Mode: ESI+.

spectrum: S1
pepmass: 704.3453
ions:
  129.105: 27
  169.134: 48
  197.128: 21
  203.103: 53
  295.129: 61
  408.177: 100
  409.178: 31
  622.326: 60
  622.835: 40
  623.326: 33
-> No confident formula. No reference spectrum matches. RT = 2.7 min

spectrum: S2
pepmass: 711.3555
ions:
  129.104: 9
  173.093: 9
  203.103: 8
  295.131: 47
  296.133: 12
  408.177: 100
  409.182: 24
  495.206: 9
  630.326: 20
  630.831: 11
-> Fragments with one fitting formula: 173.093 C7H13N2O3+. No confident formula. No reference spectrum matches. RT = 2.8 min

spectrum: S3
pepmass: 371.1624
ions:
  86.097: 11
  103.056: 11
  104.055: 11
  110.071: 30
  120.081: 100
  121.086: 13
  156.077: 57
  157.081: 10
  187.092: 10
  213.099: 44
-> Fragments with one fitting formula: 156.077 C6H10N3O2+, 120.081 C8H10N+, 110.071 C5H8N3+, 103.056 C8H7+, 86.097 C5H12N+. Often a marker: 120.081 (phenylalanine immonium), 110.071 (histidine immonium); isomers are possible. No confident formula. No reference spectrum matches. RT = 3.3 min

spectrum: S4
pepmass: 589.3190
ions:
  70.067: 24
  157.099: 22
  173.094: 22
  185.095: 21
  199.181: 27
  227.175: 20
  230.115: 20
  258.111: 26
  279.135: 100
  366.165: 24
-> No confident formula. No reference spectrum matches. RT = 3.3 min

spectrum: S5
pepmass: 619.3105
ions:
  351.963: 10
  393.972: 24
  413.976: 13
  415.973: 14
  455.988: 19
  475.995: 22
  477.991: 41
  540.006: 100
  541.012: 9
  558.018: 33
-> Composition C29H43N6O9+; not identified further. This ion alone may not settle the call. Much of the strong signal is not assigned to this ion. RT = 3.4 min

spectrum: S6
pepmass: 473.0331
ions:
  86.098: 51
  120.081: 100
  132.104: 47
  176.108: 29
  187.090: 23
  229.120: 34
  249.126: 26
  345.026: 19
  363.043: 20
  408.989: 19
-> Fragments with one fitting formula: 132.104 C6H14NO2+, 86.098 C5H12N+. Often a marker: 86.098 (leucine or isoleucine immonium); isomers are possible. No confident formula. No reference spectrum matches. RT = 3.6 min

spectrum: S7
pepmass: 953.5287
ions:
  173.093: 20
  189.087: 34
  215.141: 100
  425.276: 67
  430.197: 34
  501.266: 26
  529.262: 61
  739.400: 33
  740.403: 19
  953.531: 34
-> [M+H]+ of C43H72N10O14; a weak lead is CC(C)CC(NC(=O)C(N)CC(N)=O)C(=O)NC(CCC(=O)O)C(=O)NC(C(=O)NC(CO)C(=O)N1CCCC1C(=O)N1CCCC1C(=O)NC(C(=O)NC(C(=O)O)C(C)C)C(C)C)C(C)C or something close to it. Estimated probability 0.51. RT = 3.8 min.
Annotated peaks: 953.531: C43H73N10O14+ (precursor); 215.141: C10H19N2O3+; 173.093: C7H13N2O3+

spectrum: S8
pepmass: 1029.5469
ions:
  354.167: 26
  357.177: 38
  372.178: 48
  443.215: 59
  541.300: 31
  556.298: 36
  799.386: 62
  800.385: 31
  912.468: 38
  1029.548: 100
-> Ion formula probably C45H77N10O17+. Estimated probability 0.65. RT = 4.0 min.
Annotated peaks: 1029.548: C45H77N10O17+ (precursor); 912.468: C40H66N9O15+

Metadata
Organism or sample type: Acinonyx jubatus
Acquired on: maXis
Run details: material: feces; time: day 21 of diet change; health: healthy
Project: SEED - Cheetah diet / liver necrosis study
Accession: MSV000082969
